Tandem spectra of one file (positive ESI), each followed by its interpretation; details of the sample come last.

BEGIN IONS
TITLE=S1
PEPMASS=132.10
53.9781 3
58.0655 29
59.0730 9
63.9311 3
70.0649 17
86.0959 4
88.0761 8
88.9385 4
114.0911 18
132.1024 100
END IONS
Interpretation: Small ions: 114.0911 C6H12NO+, 88.0761 C4H10NO+, 86.0959 C5H12N+, 70.0649 C4H8N+, 58.0655 C3H8N+. Possible markers: 70.0649 (proline immonium). Observed at 874 s.

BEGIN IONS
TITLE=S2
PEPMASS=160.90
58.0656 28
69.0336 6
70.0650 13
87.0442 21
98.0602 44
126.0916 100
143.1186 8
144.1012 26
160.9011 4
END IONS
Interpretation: No confident match or formula. Observed at 873 s.

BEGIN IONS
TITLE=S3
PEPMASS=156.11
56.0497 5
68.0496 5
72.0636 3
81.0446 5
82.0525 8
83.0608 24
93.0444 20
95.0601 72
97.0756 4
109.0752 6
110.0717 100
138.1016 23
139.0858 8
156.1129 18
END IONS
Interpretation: Unknown. Observed at 874 s.

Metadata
Organism or sample type: Homo sapiens
Acquired on: Q Exactive
Study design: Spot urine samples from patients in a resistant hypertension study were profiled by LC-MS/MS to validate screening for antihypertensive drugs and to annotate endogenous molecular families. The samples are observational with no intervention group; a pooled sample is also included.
Extract: chloroform/methanol/water (1:3:1)
Method: pHILIC, Q Exactive, positive mode MS/MS
Material: urine
Smoking: Smoker
Clinical group: resistant hypertension patients
Data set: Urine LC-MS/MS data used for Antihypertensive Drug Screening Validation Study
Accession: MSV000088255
